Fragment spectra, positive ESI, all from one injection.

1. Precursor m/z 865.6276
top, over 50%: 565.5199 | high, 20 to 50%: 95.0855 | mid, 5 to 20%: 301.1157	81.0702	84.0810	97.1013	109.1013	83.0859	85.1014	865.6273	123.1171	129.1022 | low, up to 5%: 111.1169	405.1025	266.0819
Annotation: By mass alone: 129.1022 C6H13N2O+, 123.1171 C9H15+, 109.1013 C8H13+, 97.1013 C7H13+, 95.0855 C7H11+, 85.1014 C6H13+, 84.0810 C5H10N+, 83.0859 C6H11+, 81.0702 C6H9+. It comes off at 5.3 min.

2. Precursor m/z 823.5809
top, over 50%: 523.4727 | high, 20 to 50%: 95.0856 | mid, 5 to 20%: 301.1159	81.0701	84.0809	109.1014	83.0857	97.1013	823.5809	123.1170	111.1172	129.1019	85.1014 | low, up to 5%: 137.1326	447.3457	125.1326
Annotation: [M+H]+ of C42H83N2O11P; a weak lead is CCCCCCCCCCCCCCC(=O)OCC(COP(=O)(O)OCC(O)COC(=O)C(N)CCCCN)OC(=O)CCCCCCCCCCCCCC or something close to it. Likely class: Glycerophospholipids. Confidence 0.52. It comes off at 5.4 min.
Candidates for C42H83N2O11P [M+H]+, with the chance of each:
- CCCCCCCCCCCCCCC(=O)OCC(COP(=O)(O)OCC(O)COC(=O)C(N)CCCCN)OC(=O)CCCCCCCCCCCCCC 0.32
- CC(C)CCCCCCCCCCCC(=O)OCC(COP(=O)(O)OCC(O)COC(=O)C(N)CCCCN)OC(=O)CCCCCCCCCCCC(C)C (in silico) 0.06
- other 0.62
Annotated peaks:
- 81.0701: C6H9+
- 83.0857: C6H11+
- 84.0809: C5H10N+
- 85.1014: C6H13+
- 95.0856: C7H11+
- 97.1013: C7H13+
- 109.1014: C8H13+
- 111.1172: C8H15+
- 123.1170: C9H15+
- 129.1019: C6H13N2O+
- 137.1326: C10H17+
- 301.1159: C9H22N2O7P+
- 523.4727: C33H63O4+
- 823.5809: C42H84N2O11P+ precursor

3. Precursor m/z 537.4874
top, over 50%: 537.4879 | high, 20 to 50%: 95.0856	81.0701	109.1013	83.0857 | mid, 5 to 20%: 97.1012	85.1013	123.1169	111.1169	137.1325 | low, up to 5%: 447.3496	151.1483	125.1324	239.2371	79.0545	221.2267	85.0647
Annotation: Formula candidates: C34H65O4+ (score 0.89, explains 94%). Under C34H65O4+: assigned ions: 239.2371 C16H31O+, 151.1483 C11H19+, 137.1325 C10H17+, 125.1324 C9H17+, 123.1169 C9H15+, 111.1169 C8H15+, 109.1013 C8H13+, 97.1012 C7H13+, 95.0856 C7H11+, 85.1013 C6H13+, 83.0857 C6H11+, 81.0701 C6H9+. It comes off at 5.3 min.

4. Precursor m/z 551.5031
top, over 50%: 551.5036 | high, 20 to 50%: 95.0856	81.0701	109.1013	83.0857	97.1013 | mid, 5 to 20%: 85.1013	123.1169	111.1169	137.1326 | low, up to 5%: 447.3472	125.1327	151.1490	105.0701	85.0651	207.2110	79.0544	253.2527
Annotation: Tentative composition C35H67O4+. Likely class: Glycerolipids. Confidence 0.70. It comes off at 5.3 min.
Annotated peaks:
- 81.0701: C6H9+
- 83.0857: C6H11+
- 85.0651: C5H9O+
- 85.1013: C6H13+
- 95.0856: C7H11+
- 97.1013: C7H13+
- 105.0701: C8H9+
- 109.1013: C8H13+
- 111.1169: C8H15+
- 123.1169: C9H15+
- 125.1327: C9H17+
- 137.1326: C10H17+
- 151.1490: C11H19+
- 207.2110: C15H27+
- 551.5036: C35H67O4+ precursor

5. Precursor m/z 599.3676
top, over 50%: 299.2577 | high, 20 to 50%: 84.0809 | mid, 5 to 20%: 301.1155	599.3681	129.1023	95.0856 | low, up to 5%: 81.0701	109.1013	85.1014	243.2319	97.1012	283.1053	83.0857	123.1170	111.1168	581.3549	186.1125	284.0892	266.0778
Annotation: Formula candidates: C34H51N2O7+ (score 0.12, explains 97%). By mass alone: 129.1023 C6H13N2O+, 95.0856 C7H11+, 84.0809 C5H10N+. It comes off at 5.3 min.

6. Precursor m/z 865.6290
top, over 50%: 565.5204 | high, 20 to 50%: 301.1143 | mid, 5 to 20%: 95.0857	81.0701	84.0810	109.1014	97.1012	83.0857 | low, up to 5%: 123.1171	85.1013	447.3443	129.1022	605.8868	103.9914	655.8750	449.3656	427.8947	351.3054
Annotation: By mass alone: 109.1014 C8H13+, 97.1012 C7H13+, 95.0857 C7H11+, 84.0810 C5H10N+, 83.0857 C6H11+, 81.0701 C6H9+. It comes off at 5.3 min.

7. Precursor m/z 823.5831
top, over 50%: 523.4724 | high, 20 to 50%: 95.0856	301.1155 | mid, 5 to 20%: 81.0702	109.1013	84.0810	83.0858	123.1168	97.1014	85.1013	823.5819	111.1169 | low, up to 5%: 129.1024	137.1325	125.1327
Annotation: [M+H]+ of C42H83N2O11P; a weak lead is CCCCCCCCCCCCCCC(=O)OCC(COP(=O)(O)OCC(O)COC(=O)C(N)CCCCN)OC(=O)CCCCCCCCCCCCCC or something close to it. Likely class: Glycerophospholipids. Confidence 0.52. It comes off at 5.3 min.
Candidates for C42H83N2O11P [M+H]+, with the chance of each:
- CCCCCCCCCCCCCCC(=O)OCC(COP(=O)(O)OCC(O)COC(=O)C(N)CCCCN)OC(=O)CCCCCCCCCCCCCC 0.32
- CC(C)CCCCCCCCCCCC(=O)OCC(COP(=O)(O)OCC(O)COC(=O)C(N)CCCCN)OC(=O)CCCCCCCCCCCC(C)C (in silico) 0.06
- other 0.62
Annotated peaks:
- 81.0702: C6H9+
- 83.0858: C6H11+
- 84.0810: C5H10N+
- 85.1013: C6H13+
- 95.0856: C7H11+
- 97.1014: C7H13+
- 109.1013: C8H13+
- 111.1169: C8H15+
- 123.1168: C9H15+
- 129.1024: C6H13N2O+
- 523.4724: C33H63O4+
- 823.5819: C42H84N2O11P+ precursor

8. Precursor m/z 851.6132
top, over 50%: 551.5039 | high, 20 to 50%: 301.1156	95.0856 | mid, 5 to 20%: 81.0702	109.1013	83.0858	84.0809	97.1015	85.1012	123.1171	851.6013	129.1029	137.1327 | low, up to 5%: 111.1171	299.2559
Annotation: [M+H]+ of C44H87N2O11P; a weak lead is CCCCCCCCCCCCCCCCC(=O)OCC(COP(=O)(O)OCC(O)COC(=O)C(N)CCCCN)OC(=O)CCCCCCCCCCCCCC or something close to it. Likely class: Glycerophospholipids. Confidence 0.52. It comes off at 5.2 min.
Candidates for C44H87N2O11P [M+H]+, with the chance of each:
- CCC(C)CCCCCCCCCCCCC(=O)OCC(COP(=O)(O)OCC(O)COC(=O)C(N)CCCCN)OC(=O)CCCCCCCCCCC(C)CC 0.29
- CCCCCCCCCCCCCCCC(=O)OCC(COP(=O)(O)OCC(O)COC(=O)C(N)CCCCN)OC(=O)CCCCCCCCCCCCCCC 0.17
- CCCCCCCCCCCCCCCCC(=O)OCC(COP(=O)(O)OCC(O)COC(=O)C(N)CCCCN)OC(=O)CCCCCCCCCCCCCC 0.13
- other 0.41
Annotated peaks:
- 81.0702: C6H9+
- 83.0858: C6H11+
- 84.0809: C5H10N+
- 85.1012: C6H13+
- 95.0856: C7H11+
- 97.1015: C7H13+
- 109.1013: C8H13+
- 111.1171: C8H15+
- 123.1171: C9H15+
- 129.1029: C6H13N2O+
- 137.1327: C10H17+
- 551.5039: C35H67O4+

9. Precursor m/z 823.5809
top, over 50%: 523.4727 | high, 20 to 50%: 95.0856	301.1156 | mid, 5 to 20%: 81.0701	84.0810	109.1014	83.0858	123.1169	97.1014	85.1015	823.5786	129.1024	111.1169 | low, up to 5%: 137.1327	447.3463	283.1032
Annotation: [M+H]+ of C42H83N2O11P; a weak lead is CCCCCCCCCCCCCCC(=O)OCC(COP(=O)(O)OCC(O)COC(=O)C(N)CCCCN)OC(=O)CCCCCCCCCCCCCC or something close to it. Likely class: Glycerophospholipids. Confidence 0.52. It comes off at 5.2 min.
Candidates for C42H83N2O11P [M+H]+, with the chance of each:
- CCCCCCCCCCCCCCC(=O)OCC(COP(=O)(O)OCC(O)COC(=O)C(N)CCCCN)OC(=O)CCCCCCCCCCCCCC 0.32
- CC(C)CCCCCCCCCCCC(=O)OCC(COP(=O)(O)OCC(O)COC(=O)C(N)CCCCN)OC(=O)CCCCCCCCCCCC(C)C (in silico) 0.06
- other 0.62
Annotated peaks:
- 81.0701: C6H9+
- 83.0858: C6H11+
- 84.0810: C5H10N+
- 85.1015: C6H13+
- 95.0856: C7H11+
- 97.1014: C7H13+
- 109.1014: C8H13+
- 111.1169: C8H15+
- 123.1169: C9H15+
- 129.1024: C6H13N2O+
- 137.1327: C10H17+
- 447.3463: C28H47O4+
- 523.4727: C33H63O4+
- 823.5786: C42H84N2O11P+ precursor

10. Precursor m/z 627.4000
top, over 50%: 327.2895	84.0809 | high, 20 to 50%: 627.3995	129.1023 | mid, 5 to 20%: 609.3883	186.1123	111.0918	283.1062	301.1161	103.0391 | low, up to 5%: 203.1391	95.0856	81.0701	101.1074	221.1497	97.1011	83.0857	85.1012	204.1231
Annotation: Formula candidates: C36H55N2O7+ (score 0.69, explains 100%). Under C36H55N2O7+: main product ions: 609.3883 C36H53N2O6+, 327.2895 C20H39O3+, 203.1391 C9H19N2O3+, 186.1123 C9H16NO3+, 129.1023 C6H13N2O+, 111.0918 C6H11N2+, 103.0391 C4H7O3+, 95.0856 C7H11+, 84.0809 C5H10N+, 81.0701 C6H9+. It comes off at 5.4 min.

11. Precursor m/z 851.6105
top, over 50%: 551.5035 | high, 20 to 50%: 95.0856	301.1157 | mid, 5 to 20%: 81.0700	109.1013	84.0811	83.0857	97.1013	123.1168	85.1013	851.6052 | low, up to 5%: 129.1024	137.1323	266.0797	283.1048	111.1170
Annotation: [M+H]+ of C44H87N2O11P; a weak lead is CCCCCCCCCCCCCCCCC(=O)OCC(COP(=O)(O)OCC(O)COC(=O)C(N)CCCCN)OC(=O)CCCCCCCCCCCCCC or something close to it. Likely class: Glycerophospholipids. Confidence 0.52. It comes off at 5.3 min.
Candidates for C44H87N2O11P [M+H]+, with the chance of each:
- CCC(C)CCCCCCCCCCCCC(=O)OCC(COP(=O)(O)OCC(O)COC(=O)C(N)CCCCN)OC(=O)CCCCCCCCCCC(C)CC 0.29
- CCCCCCCCCCCCCCCC(=O)OCC(COP(=O)(O)OCC(O)COC(=O)C(N)CCCCN)OC(=O)CCCCCCCCCCCCCCC 0.17
- CCCCCCCCCCCCCCCCC(=O)OCC(COP(=O)(O)OCC(O)COC(=O)C(N)CCCCN)OC(=O)CCCCCCCCCCCCCC 0.13
- other 0.41
Annotated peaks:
- 81.0700: C6H9+
- 83.0857: C6H11+
- 84.0811: C5H10N+
- 85.1013: C6H13+
- 95.0856: C7H11+
- 97.1013: C7H13+
- 109.1013: C8H13+
- 123.1168: C9H15+
- 129.1024: C6H13N2O+
- 137.1323: C10H17+
- 551.5035: C35H67O4+
- 851.6052: C44H88N2O11P+ precursor

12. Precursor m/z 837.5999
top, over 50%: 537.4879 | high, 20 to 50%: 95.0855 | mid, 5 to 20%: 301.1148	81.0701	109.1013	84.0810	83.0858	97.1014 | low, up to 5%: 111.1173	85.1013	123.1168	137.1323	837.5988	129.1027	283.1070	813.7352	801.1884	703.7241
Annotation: C43H86N2O11P+; most likely C43H85N2O11P as [M+H]+. No structure assigned. Likely class: Glycerophospholipids. Confidence 0.82. It comes off at 5.3 min.
Candidates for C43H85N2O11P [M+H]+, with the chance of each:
- CCCCCCCCCCCCCCCC(=O)OC(COC(=O)CCCCCCCCCCCCCC)COP(=O)(O)OCC(O)COC(=O)C(N)CCCCN 0.17
- CCCCCCCCCCCCCCCC(=O)OCC(COP(=O)(O)OCC(O)COC(=O)C(N)CCCCN)OC(=O)CCCCCCCCCCCCCC (in silico) 0.06
- other 0.77
Annotated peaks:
- 81.0701: C6H9+
- 83.0858: C6H11+
- 84.0810: C5H10N+
- 95.0855: C7H11+
- 97.1014: C7H13+
- 109.1013: C8H13+
- 111.1173: C8H15+
- 537.4879: C34H65O4+
- 837.5988: C43H86N2O11P+ precursor

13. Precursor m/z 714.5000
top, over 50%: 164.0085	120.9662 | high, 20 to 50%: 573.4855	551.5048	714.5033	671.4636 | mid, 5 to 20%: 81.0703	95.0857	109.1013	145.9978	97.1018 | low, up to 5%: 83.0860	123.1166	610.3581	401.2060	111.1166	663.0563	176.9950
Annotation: By mass alone: 109.1013 C8H13+, 97.1018 C7H13+, 95.0857 C7H11+, 81.0703 C6H9+. It comes off at 5.4 min.

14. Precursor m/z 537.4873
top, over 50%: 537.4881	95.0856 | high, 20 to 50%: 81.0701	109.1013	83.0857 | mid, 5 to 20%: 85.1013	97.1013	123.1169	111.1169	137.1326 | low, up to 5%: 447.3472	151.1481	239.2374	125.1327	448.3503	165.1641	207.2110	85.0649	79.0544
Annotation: Formula candidates: C34H65O4+ (score 0.86, explains 94%). Under C34H65O4+: assigned ions: 239.2374 C16H31O+, 151.1481 C11H19+, 137.1326 C10H17+, 125.1327 C9H17+, 123.1169 C9H15+, 111.1169 C8H15+, 109.1013 C8H13+, 97.1013 C7H13+, 95.0856 C7H11+, 85.1013 C6H13+, 83.0857 C6H11+, 81.0701 C6H9+. It comes off at 5.4 min.

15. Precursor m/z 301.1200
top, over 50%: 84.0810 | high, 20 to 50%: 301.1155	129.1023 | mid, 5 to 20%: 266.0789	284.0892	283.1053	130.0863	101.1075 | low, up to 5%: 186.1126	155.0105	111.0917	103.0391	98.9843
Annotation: By mass alone: 130.0863 C6H12NO2+, 129.1023 C6H13N2O+, 101.1075 C5H13N2+, 84.0810 C5H10N+. It comes off at 5.2 min.

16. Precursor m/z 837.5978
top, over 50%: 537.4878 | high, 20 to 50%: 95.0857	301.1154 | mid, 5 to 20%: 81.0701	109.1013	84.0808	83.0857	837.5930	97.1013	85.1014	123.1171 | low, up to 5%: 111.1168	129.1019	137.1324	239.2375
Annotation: C43H86N2O11P+; most likely C43H85N2O11P as [M+H]+. No structure assigned. Likely class: Glycerophospholipids. Confidence 0.82. It comes off at 5.4 min.
Candidates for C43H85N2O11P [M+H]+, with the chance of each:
- CCCCCCCCCCCCCCCC(=O)OC(COC(=O)CCCCCCCCCCCCCC)COP(=O)(O)OCC(O)COC(=O)C(N)CCCCN 0.17
- CCCCCCCCCCCCCCCC(=O)OCC(COP(=O)(O)OCC(O)COC(=O)C(N)CCCCN)OC(=O)CCCCCCCCCCCCCC (in silico) 0.06
- other 0.77
Annotated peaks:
- 81.0701: C6H9+
- 83.0857: C6H11+
- 84.0808: C5H10N+
- 85.1014: C6H13+
- 95.0857: C7H11+
- 97.1013: C7H13+
- 109.1013: C8H13+
- 123.1171: C9H15+
- 537.4878: C34H65O4+
- 837.5930: C43H86N2O11P+ precursor

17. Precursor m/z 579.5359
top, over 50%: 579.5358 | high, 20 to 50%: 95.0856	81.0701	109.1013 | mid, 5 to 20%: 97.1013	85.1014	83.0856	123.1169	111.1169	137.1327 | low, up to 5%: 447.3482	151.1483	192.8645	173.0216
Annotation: C37H71O4+; most likely C37H72O5 as [M+H-H2O]+. No structure assigned. Likely class: Glycerolipids. Confidence 0.85. It comes off at 5.3 min.
Annotated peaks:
- 81.0701: C6H9+
- 83.0856: C6H11+
- 85.1014: C6H13+
- 95.0856: C7H11+
- 97.1013: C7H13+
- 109.1013: C8H13+
- 111.1169: C8H15+
- 123.1169: C9H15+
- 137.1327: C10H17+
- 151.1483: C11H19+
- 579.5358: C37H71O4+ precursor

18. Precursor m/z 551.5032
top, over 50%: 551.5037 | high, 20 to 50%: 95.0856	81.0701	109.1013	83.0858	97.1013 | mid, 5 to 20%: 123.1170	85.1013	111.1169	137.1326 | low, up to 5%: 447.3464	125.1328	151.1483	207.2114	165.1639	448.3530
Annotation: Tentative composition C35H67O4+. Likely class: Glycerolipids. Confidence 0.70. It comes off at 5.2 min.
Annotated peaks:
- 81.0701: C6H9+
- 83.0858: C6H11+
- 85.1013: C6H13+
- 95.0856: C7H11+
- 97.1013: C7H13+
- 109.1013: C8H13+
- 111.1169: C8H15+
- 123.1170: C9H15+
- 125.1328: C9H17+
- 137.1326: C10H17+
- 151.1483: C11H19+
- 551.5037: C35H67O4+ precursor

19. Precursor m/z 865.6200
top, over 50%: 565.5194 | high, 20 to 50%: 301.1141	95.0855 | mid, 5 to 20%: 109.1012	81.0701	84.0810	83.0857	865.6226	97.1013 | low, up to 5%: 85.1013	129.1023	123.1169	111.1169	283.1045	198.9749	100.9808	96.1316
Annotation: By mass alone: 109.1012 C8H13+, 97.1013 C7H13+, 95.0855 C7H11+, 84.0810 C5H10N+, 83.0857 C6H11+, 81.0701 C6H9+. It comes off at 5.3 min.

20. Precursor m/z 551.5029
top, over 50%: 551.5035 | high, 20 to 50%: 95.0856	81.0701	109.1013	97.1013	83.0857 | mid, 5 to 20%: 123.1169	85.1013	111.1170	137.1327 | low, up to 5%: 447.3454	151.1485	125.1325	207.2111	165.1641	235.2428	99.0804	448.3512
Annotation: Tentative composition C35H67O4+. Likely class: Glycerolipids. Confidence 0.70. It comes off at 5.4 min.
Annotated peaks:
- 81.0701: C6H9+
- 83.0857: C6H11+
- 85.1013: C6H13+
- 95.0856: C7H11+
- 97.1013: C7H13+
- 109.1013: C8H13+
- 111.1170: C8H15+
- 123.1169: C9H15+
- 125.1325: C9H17+
- 137.1327: C10H17+
- 151.1485: C11H19+
- 551.5035: C35H67O4+ precursor

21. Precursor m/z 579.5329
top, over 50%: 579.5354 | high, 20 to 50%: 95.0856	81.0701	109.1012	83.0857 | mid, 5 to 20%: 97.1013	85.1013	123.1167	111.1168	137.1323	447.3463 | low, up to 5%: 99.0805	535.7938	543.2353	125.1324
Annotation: C37H71O4+; most likely C37H72O5 as [M+H-H2O]+. No structure assigned. Likely class: Glycerolipids. Confidence 0.85. It comes off at 5.4 min.
Annotated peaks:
- 81.0701: C6H9+
- 83.0857: C6H11+
- 85.1013: C6H13+
- 95.0856: C7H11+
- 97.1013: C7H13+
- 109.1012: C8H13+
- 111.1168: C8H15+
- 123.1167: C9H15+
- 137.1323: C10H17+
- 579.5354: C37H71O4+ precursor

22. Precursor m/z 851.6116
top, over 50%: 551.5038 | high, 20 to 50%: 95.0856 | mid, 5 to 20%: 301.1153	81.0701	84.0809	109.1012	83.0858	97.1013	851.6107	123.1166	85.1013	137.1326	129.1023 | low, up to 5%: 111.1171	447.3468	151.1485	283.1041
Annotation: [M+H]+ of C44H87N2O11P; a weak lead is CCCCCCCCCCCCCCCCC(=O)OCC(COP(=O)(O)OCC(O)COC(=O)C(N)CCCCN)OC(=O)CCCCCCCCCCCCCC or something close to it. Likely class: Glycerophospholipids. Confidence 0.52. It comes off at 5.4 min.
Candidates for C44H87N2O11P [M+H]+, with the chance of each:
- CCC(C)CCCCCCCCCCCCC(=O)OCC(COP(=O)(O)OCC(O)COC(=O)C(N)CCCCN)OC(=O)CCCCCCCCCCC(C)CC 0.29
- CCCCCCCCCCCCCCCC(=O)OCC(COP(=O)(O)OCC(O)COC(=O)C(N)CCCCN)OC(=O)CCCCCCCCCCCCCCC 0.17
- CCCCCCCCCCCCCCCCC(=O)OCC(COP(=O)(O)OCC(O)COC(=O)C(N)CCCCN)OC(=O)CCCCCCCCCCCCCC 0.13
- other 0.41
Annotated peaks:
- 81.0701: C6H9+
- 83.0858: C6H11+
- 84.0809: C5H10N+
- 85.1013: C6H13+
- 95.0856: C7H11+
- 97.1013: C7H13+
- 109.1012: C8H13+
- 111.1171: C8H15+
- 123.1166: C9H15+
- 129.1023: C6H13N2O+
- 137.1326: C10H17+
- 551.5038: C35H67O4+
- 851.6107: C44H88N2O11P+ precursor

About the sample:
Sample origin: Bacillus subtilis
Acquired on: Q Exactive
Medium: LB
Dataset: Bacilus subtilis fungus interaction II
Tags: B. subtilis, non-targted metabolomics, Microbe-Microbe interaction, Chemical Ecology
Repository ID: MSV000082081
